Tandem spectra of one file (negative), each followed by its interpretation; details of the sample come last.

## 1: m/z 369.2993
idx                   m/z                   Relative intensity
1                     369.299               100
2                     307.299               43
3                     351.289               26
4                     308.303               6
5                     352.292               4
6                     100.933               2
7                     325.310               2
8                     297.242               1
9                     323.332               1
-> Likely Docosanedioate, O=C(O)CCCCCCCCCCCCCCCCCCCCC(=O)O or a close isomer (C22H42O4, [M-H]-). Likely class: Fatty Acyls. RT = 5.2 min CE 30.
Peak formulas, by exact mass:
- 307.299 C21H39O-
- 351.289 C22H39O3-
- 369.299 C22H41O4- (precursor)
Chance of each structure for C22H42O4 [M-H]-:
- Docosanedioate, O=C(O)CCCCCCCCCCCCCCCCCCCCC(=O)O: 0.74
- not listed: 0.26

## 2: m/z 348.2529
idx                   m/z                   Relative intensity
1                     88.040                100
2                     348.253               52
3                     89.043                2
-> A weak lead: FA 18:3 amide of alanine, C21H35NO3, [M-H]-. RT = 5.1 min CE 30.
Peak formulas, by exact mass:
- 88.040 C3H6NO2-
- 348.253 C21H34NO3- (precursor)

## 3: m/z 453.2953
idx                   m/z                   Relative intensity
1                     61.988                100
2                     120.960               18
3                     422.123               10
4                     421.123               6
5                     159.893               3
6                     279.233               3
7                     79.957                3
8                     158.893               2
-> Candidate ion formulas, none certain: C24H41N2O6-, score 0.38. RT = 5.2 min CE 30.

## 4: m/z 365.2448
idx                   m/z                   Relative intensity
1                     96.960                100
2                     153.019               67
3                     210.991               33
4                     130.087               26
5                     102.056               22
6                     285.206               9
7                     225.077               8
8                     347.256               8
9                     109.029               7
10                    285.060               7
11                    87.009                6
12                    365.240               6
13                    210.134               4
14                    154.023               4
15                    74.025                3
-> Small ions: 130.087 C6H12NO2-, 109.029 C6H5O2-, 102.056 C4H8NO2-, 87.009 C3H3O3-. RT = 5.2 min CE 30.

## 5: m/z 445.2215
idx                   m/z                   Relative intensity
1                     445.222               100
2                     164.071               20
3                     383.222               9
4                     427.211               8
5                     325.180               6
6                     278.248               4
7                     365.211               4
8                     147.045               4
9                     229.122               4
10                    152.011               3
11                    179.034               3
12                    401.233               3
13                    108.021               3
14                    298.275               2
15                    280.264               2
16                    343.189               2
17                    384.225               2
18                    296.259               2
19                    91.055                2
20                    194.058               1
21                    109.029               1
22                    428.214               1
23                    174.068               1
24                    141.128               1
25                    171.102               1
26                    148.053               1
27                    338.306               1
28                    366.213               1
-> Ion C25H33O7-, likely [M-H]- of C25H34O7; structure open. RT = 5.2 min CE 30.
Peak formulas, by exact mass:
- 91.055 C7H7-
- 108.021 C6H4O2-•
- 109.029 C6H5O2-
- 141.128 C9H17O-
- 147.045 C9H7O2-
- 152.011 C7H4O4-•
- 171.102 C9H15O3-
- 179.034 C9H7O4-
- 229.122 C15H17O2-
- 325.180 C21H25O3-
- 343.189 C21H27O4-
- 365.211 C24H29O3-
- 383.222 C24H31O4-
- 427.211 C25H31O6-
- 445.222 C25H33O7- (precursor)

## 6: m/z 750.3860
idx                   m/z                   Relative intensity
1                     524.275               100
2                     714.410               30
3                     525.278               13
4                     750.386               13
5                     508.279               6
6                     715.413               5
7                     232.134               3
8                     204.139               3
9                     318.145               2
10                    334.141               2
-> Tentative composition C42H57ClN3O7-. RT = 5.1 min CE 30.
Peak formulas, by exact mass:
- 508.279 C29H38N3O5-
- 524.275 C29H38N3O6-
- 714.410 C42H56N3O7-
- 750.386 C42H57ClN3O7- (precursor)

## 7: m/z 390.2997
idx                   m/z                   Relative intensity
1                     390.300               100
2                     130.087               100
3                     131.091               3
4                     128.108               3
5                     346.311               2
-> A weak lead: FA 18:3 amide of leucine, C24H41NO3, [M-H]-. RT = 5.2 min CE 30.
Peak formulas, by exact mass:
- 130.087 C6H12NO2-
- 390.300 C24H40NO3- (precursor)

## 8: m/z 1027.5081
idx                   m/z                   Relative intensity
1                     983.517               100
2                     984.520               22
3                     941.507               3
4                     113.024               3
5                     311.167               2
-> Ion C51H79O21-, likely [M-H]- of C51H80O21; structure open. Likely class: Prenol lipids. RT = 5.1 min CE 30.
Peak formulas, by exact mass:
- 983.517 C50H79O19-
Chance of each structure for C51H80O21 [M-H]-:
- 3-(4'O-Malonyl)Rha(1-2)Gal(1-2)GluA-Soyasaponenol B( NMR), CC1OC(OC2C(OC3C(OC4CCC5(C)C(CCC6(C)C5CC=C5C7CC(C)(C)CC(O)C7(C)CCC56C)C4(C)CO)OC(C(=O)O)C(O)C3O)OC(CO)C(O)C2O)C(O)C(O)C1OC(=O)CC(=O)O: 0.16
- CC1OC(OC2CCC3(C)C(CCC4(C)C3C=CC35OCC6(CCC(C)(C)CC63)C(O)CC45C)C2(C)CO)C(OC2OC(COC(=O)CC(=O)O)C(O)C(O)C2O)C(OC2OC(CO)C(O)C(O)C2O)C1O: 0.06
- not listed: 0.78

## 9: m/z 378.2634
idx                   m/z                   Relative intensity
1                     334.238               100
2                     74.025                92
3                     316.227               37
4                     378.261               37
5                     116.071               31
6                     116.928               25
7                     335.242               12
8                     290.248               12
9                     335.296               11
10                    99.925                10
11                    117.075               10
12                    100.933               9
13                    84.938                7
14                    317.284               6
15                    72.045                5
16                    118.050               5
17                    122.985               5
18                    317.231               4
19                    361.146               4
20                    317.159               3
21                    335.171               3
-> A weak lead: FA 18:3 amide of threonine, C22H37NO4, [M-H]-. RT = 5.2 min CE 30.
Peak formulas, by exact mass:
- 72.045 C3H6NO-
- 74.025 C2H4NO2-
- 116.071 C5H10NO2-
- 118.050 C4H8NO3-
- 290.248 C19H32NO-
- 316.227 C20H30NO2-
- 334.238 C20H32NO3-
- 378.261 C22H36NO4- (precursor)

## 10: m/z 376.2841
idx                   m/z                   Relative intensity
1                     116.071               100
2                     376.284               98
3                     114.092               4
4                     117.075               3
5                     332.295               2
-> Likely the lipid FA 18:3 amide of valine (C23H39NO3, [M-H]-). RT = 5.2 min CE 30.
Peak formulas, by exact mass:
- 114.092 C6H12NO-
- 116.071 C5H10NO2-
- 376.284 C23H38NO3- (precursor)

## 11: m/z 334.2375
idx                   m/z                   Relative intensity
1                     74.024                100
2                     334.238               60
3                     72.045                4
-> Likely the lipid FA 18:3 amide of glycine (C20H33NO3, [M-H]-). RT = 5.2 min CE 30.
Peak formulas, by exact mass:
- 72.045 C3H6NO-
- 74.024 C2H4NO2-
- 334.238 C20H32NO3- (precursor)

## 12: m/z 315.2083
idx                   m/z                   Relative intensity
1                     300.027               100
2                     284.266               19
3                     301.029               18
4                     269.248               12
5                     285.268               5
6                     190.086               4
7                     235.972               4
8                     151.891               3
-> Composition C18H32ClO2-; not identified further. This ion alone may not settle the call. RT = 5.2 min CE 30.

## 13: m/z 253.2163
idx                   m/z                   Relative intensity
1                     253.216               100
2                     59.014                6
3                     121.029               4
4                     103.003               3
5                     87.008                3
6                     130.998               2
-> Composition C16H29O2-; not identified further. May be an in-source fragment. RT = 5.1 min CE 30.

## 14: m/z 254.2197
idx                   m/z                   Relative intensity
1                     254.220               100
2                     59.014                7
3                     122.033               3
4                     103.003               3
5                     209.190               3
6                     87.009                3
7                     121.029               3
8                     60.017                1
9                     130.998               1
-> Composition C16H29O2-; not identified further. What was isolated is the M+1 isotope of that ion. RT = 5.2 min CE 30.

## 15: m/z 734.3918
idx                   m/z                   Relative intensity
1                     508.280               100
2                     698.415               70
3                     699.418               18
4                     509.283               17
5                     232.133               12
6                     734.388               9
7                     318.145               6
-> Likely Antioxidant TH-1790, Cc1cc(C(C)(C)C)c(O)c(C)c1Cn1c(=O)n(Cc2c(C)cc(C(C)(C)C)c(O)c2C)c(=O)n(Cc2c(C)cc(C(C)(C)C)c(O)c2C)c1=O or a close isomer (C42H57N3O6, [M+Cl]-). Likely class: Benzene and substituted derivatives. RT = 5.1 min CE 30.
Peak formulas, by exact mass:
- 232.133 C14H18NO2-
- 318.145 C16H20N3O4-
- 508.280 C29H38N3O5-
- 698.415 C42H56N3O6-
- 734.388 C42H57ClN3O6- (precursor)
Chance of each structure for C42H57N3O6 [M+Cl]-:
- Antioxidant TH-1790, Cc1cc(C(C)(C)C)c(O)c(C)c1Cn1c(=O)n(Cc2c(C)cc(C(C)(C)C)c(O)c2C)c(=O)n(Cc2c(C)cc(C(C)(C)C)c(O)c2C)c1=O: 0.37
- CCCCc1cc(C)c(Cn2c(=O)n(Cc3c(C)cc(CCCC)c(O)c3C)c(=O)n(Cc3c(C)cc(CCCC)c(O)c3C)c2=O)c(C)c1O: 0.10
- Cc1c(O)cc(C(C)(C)C)c(C)c1Cn1c(=O)n(Cc2c(C)c(O)cc(C(C)(C)C)c2C)c(=O)n(Cc2c(C)c(O)cc(C(C)(C)C)c2C)c1=O: 0.10
- CCC(C)c1cc(C)c(Cn2c(=O)n(Cc3c(C)cc(C(C)CC)c(O)c3C)c(=O)n(Cc3c(C)cc(C(C)CC)c(O)c3C)c2=O)c(C)c1O: 0.05
- CC(C)c1cc(Cn2c(=O)n(Cc3cc(C(C)C)c(O)c(C(C)C)c3)c(=O)n(Cc3cc(C(C)C)c(O)c(C(C)C)c3)c2=O)cc(C(C)C)c1O: 0.05
- not listed: 0.33

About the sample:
Organism or sample type: Medicago sativa (alfalfa silage)
Mass spectrometer: Thermo Orbitrap Exploris 120
Preparation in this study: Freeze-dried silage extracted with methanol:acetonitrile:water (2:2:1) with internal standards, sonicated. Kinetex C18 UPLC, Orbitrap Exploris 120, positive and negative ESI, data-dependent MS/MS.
Material: alfalfa silage
Method: negative mode
Treatment: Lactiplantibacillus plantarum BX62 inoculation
This injection: factor: BX62 inoculation; chromatography: Reversed phase; Phenomenex Kinetex HILIC (50 x 2.1 mm, 2.6 μm)
Data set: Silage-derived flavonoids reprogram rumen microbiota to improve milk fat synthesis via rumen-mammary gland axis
